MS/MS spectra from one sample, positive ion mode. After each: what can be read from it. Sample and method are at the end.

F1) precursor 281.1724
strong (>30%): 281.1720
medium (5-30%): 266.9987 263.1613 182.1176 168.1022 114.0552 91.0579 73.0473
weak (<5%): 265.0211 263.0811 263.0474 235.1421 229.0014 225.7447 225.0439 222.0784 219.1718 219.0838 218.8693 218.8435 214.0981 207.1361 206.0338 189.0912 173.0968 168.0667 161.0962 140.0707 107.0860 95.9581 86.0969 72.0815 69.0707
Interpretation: Probably not a sample metabolite as such: aluminium adduct ion, AlC12H30O3S+. Observed at 3.5 min.

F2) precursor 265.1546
strong (>30%): 265.1544 [precursor]
medium (5-30%): 247.1441 [C14H19N2O2+ loss of H2O] 219.1491 [C13H19N2O+ loss of CH2O2] 201.1388 [C13H17N2+ loss of CH2O2 + H2O] 133.0762 [C8H9N2+ loss of C6H12O3] 132.0683 [C8H8N2+•]
weak (<5%): 247.1731 247.0869 223.9308 223.9067 206.0836 191.1067 [C12H15O2+ loss of C2H6N2O] 177.1019 166.0854 163.1120 159.0917 [C10H11N2+ loss of C4H10O3] 151.0867 [C8H11N2O+ loss of C6H10O2] 144.0677 137.0959 135.0805 124.0754 120.0809 119.0857 118.0654 117.0572 107.0855 [C8H11+ loss of C6H10N2O3] 106.0655 103.9765 91.0543 86.0965 81.0704 79.0546 69.0704
Interpretation: C14H21N2O3+; most likely C14H20N2O3 as [M+H]+. No structure assigned. Observed at 3.5 min.

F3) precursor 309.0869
strong (>30%): 309.0868 [precursor] 281.0919 [C16H13N2O3+ loss of CO] 263.0814 [C16H11N2O2+ loss of CH2O2]
medium (5-30%): 206.0836 182.1176 81.0704
weak (<5%): 291.1952 235.0870 123.0803 114.0551 109.0651 95.0494
Interpretation: Likely Flazin, O=C(O)c1cc2c([nH]c3ccccc32)c(-c2ccc(CO)o2)n1 (C17H12N2O4, [M+H]+). Observed at 3.5 min.
Candidates for C17H12N2O4 [M+H]+, with the chance of each: Flazin, O=C(O)c1cc2c([nH]c3ccccc32)c(-c2ccc(CO)o2)n1 (75%) | not listed (25%)

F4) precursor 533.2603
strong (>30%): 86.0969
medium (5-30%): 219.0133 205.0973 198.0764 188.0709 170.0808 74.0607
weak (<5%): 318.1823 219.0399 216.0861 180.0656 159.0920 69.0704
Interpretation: By mass alone: 86.0969 C5H12N+. Ranked ion formulas (unconfirmed): C26H37N4O8+ (score 0.09, explains 81%). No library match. Observed at 3.5 min.

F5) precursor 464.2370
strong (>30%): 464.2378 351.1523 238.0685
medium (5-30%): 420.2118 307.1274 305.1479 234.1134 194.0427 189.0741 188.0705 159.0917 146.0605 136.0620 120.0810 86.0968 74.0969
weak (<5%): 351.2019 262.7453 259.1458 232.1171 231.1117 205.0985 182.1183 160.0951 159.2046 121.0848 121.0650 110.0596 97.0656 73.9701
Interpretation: By mass alone: 159.0917 C10H11N2+, 136.0620 C5H6N5+, 120.0810 C8H10N+, 86.0968 C5H12N+, 74.0969 C4H12N+. Formula: undetermined. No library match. Observed at 3.5 min.

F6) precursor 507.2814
strong (>30%): 233.1284 [C13H17N2O2+]
medium (5-30%): 471.2595 374.2072 [C20H28N3O4+ loss of C5H11NO3] 346.2122 [C19H28N3O3+ loss of C6H11NO4] 279.1339 [C14H19N2O4+] 261.1233 [C14H17N2O3+] 205.1335 [C12H17N2O+] 166.0500 [C8H8NO3+] 165.0660 [C8H9N2O2+] 116.0709 [C5H10NO2+] 86.0969 [C5H12N+] 69.0705 [C5H9+]
weak (<5%): 318.2177 260.1396 [C14H18N3O2+] 251.1392 [C13H19N2O3+] 229.1544 177.0660 154.1592 [C10H20N+] 149.0710 [C8H9N2O+] 148.0393 [C8H6NO2+] 138.0550 [C7H8NO2+] 70.0658
Interpretation: C25H39N4O7+; most likely C25H38N4O7 as [M+H]+. No structure assigned. Another ion of the same compound would help confirm this. Observed at 3.5 min.

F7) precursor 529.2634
strong (>30%): 529.2629 [precursor] 432.2101 [C20H31N3NaO6+ loss of C5H7NO] 319.1263
medium (5-30%): 386.2047 [C19H29N3NaO4+ loss of C6H9NO3] 273.1207 206.0425 [C8H9NNaO4+] 138.0526 [C5H9NNaO2+]
weak (<5%): 511.2535 [C25H36N4NaO6+ loss of H2O] 501.2656 485.2736 414.1996 [C20H29N3NaO5+ loss of C5H9NO2] 390.1998 374.2049 [C18H29N3NaO4+ loss of C7H9NO3] 368.1931 364.2207 318.1425 [C14H21N3NaO4+] 301.1156 300.1317 [C14H19N3NaO3+] 283.1046 267.1677 261.1235 251.1365 [C11H20N2NaO3+] 233.1281 [C13H17N2O2+] 205.0579 188.0317 [C8H7NNaO3+] 166.0500 [C8H8NO3+] 154.0840 [C6H13NNaO2+] 86.0970 [C5H12N+] 70.0656
Interpretation: C25H38N4NaO7+; most likely C25H38N4O7 as [M+Na]+. No structure assigned. Class: Carboxylic acids and derivatives. Observed at 3.5 min.

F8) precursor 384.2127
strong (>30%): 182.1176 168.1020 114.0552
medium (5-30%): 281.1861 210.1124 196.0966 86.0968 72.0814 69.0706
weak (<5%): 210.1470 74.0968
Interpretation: Ranked ion formulas (unconfirmed): C18H30N3O6+ (score 0.83, explains 82%). Top candidate: [M+H]+ of C18H29N3O6. Under C18H30N3O6+: assigned ions: 281.1861 C15H25N2O3+, 210.1124 C11H16NO3+, 196.0966 C10H14NO3+, 182.1176 C10H16NO2+, 168.1020 C9H14NO2+, 114.0552 C5H8NO2+, 86.0968 C5H12N+, 72.0814 C4H10N+, 69.0706 C5H9+. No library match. Observed at 3.5 min.

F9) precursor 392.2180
strong (>30%): 233.1283 [C13H17N2O2+ loss of C7H13NO3] 165.0659 [C8H9N2O2+]
medium (5-30%): 205.1335 [C12H17N2O+ loss of C8H13NO4] 177.0659 [C9H9N2O2+] 149.0709 [C8H9N2O+] 148.0393 [C8H6NO2+] 69.0705 [C5H9+]
weak (<5%): 261.1235 166.0500 120.0446 108.0448 98.0968 [C6H12N+] 86.0970
Interpretation: Best ion formula, uncertain: C20H30N3O5+. Class: Carboxylic acids and derivatives. Observed at 3.5 min.

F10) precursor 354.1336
strong (>30%): 336.1231 [C20H18NO4+ loss of H2O] 324.1229 [C19H18NO4+ loss of CH2O] 308.1270 280.1331 [C18H18NO2+ loss of C2H2O3] 103.0546 [C8H7+] 91.0547 [C7H7+]
medium (5-30%): 354.1353 [precursor] 326.1378 306.1129 [C19H16NO3+ loss of CH4O2] 290.1163 [C16H18O5+•] 278.1167 266.1165 262.1223 [C18H16NO+ loss of C2H4O4] 234.1278 [C17H16N+ loss of C3H4O5] 211.1441 189.0546 [C11H9O3+ loss of C9H11NO2] 188.0699 176.0709 [C10H10NO2+ loss of C10H10O3] 161.0591 [C10H9O2+ loss of C10H11NO3] 160.0755 [C10H10NO+ loss of C10H10O4] 159.0677 158.0606 [C10H8NO+ loss of C10H12O4] 144.0805 [C10H10N+] 143.0819 133.0647 [C9H9O+] 132.0807 [C9H10N+] 131.0493 [C9H7O+] 130.0649 [C9H8N+] 120.0803 [C8H10N+] 117.0698 [C9H9+] 116.0709 [C5H10NO2+] 107.0494 [C7H7O+] 105.0700 [C8H9+] 86.0968 [C5H12N+] 79.0546 [C6H7+] 70.0655 [C4H8N+]
Interpretation: Best ion formula, uncertain: C20H20NO5+. Observed at 3.5 min.

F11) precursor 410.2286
strong (>30%): 364.1537 233.1284 [C13H17N2O2+ loss of C7H15NO4]
medium (5-30%): 304.1329 261.1224 205.1335 [C12H17N2O+] 196.0962 168.1021 [C9H14NO2+] 166.0495 [C8H8NO3+] 165.0658 [C8H9N2O2+] 149.0706 [C8H9N2O+] 148.0392 [C8H6NO2+] 116.0707 [C5H10NO2+] 103.0393 [C4H7O3+] 98.0965 [C6H12N+] 91.0546 [C7H7+] 86.0968 [C5H12N+] 74.0968 [C4H12N+] 70.0656 [C4H8N+] 69.0705 [C5H9+]
weak (<5%): 336.1573 274.1237 267.1702 262.1220 251.1392 234.1284 233.1557 217.0845 194.0989 182.2234 177.0655 [C9H9N2O2+] 157.0641 138.0553 129.0703 120.0812 114.0554 73.0291
Interpretation: Best ion formula, uncertain: C20H32N3O6+. Another ion of the same compound would help confirm this. Observed at 3.5 min.

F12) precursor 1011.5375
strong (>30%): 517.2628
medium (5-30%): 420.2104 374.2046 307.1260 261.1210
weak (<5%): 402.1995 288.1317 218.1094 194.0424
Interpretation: C48H76N8NaO14+; most likely C24H38N4O7 as [2M+Na]+. No structure assigned. Another ion of the same compound would help confirm this. Observed at 3.4 min.

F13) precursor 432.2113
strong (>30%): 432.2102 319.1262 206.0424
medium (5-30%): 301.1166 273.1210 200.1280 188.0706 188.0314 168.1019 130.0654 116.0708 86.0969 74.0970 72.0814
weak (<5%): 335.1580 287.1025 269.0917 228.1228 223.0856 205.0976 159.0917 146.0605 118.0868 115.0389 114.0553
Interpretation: By mass alone: 130.0654 C9H8N+, 116.0708 C5H10NO2+, 86.0969 C5H12N+, 74.0970 C4H12N+, 72.0814 C4H10N+. Formula: undetermined. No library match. Observed at 3.5 min.

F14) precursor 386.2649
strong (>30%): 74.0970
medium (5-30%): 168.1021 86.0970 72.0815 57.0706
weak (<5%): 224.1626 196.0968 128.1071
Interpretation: Ranked ion formulas (unconfirmed): C19H36N3O5+ (score 0.74, explains 63%). Top candidate: [M+H]+ of C19H35N3O5. Under C19H36N3O5+: fragments: 168.1021 C9H14NO2+, 86.0970 C5H12N+, 74.0970 C4H12N+, 72.0815 C4H10N+, 57.0706 C4H9+. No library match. Observed at 3.5 min.

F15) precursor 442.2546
strong (>30%): 198.0760 [C9H12NO4+] 197.0920 [C9H13N2O3+] 180.0656 [C9H10NO3+] 152.0706 [C8H10NO2+] 86.0969 [C5H12N+]
medium (5-30%): 283.1644 265.1543 [C14H21N2O3+ loss of C7H15NO4] 239.1389 [C12H19N2O3+] 182.1171 [C10H16NO2+] 170.0803 154.0864 [C8H12NO2+] 154.0496 [C7H8NO3+] 132.1017 [C6H14NO2+] 114.0548 [C5H8NO2+]
weak (<5%): 249.1232 215.1031 210.1123 186.1124 171.0762 [C7H11N2O3+] 126.0550 [C6H8NO2+] 124.0758 74.0970 74.0604 72.0813 [C4H10N+] 69.0705
Interpretation: Best ion formula, uncertain: C21H36N3O7+. Observed at 3.5 min.

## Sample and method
The study covers: Botrytis cinerea, Bacillus subtilis
Instrument: Q Exactive HF
Preparation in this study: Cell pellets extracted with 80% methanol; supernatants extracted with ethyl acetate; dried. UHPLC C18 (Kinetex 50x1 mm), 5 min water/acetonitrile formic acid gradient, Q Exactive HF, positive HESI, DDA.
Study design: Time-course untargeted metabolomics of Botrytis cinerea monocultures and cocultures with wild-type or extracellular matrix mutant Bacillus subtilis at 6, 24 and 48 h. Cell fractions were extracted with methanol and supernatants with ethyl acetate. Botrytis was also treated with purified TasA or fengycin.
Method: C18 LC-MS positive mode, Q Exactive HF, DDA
Study: Botrytis-Bacillus - Interaction
Accession: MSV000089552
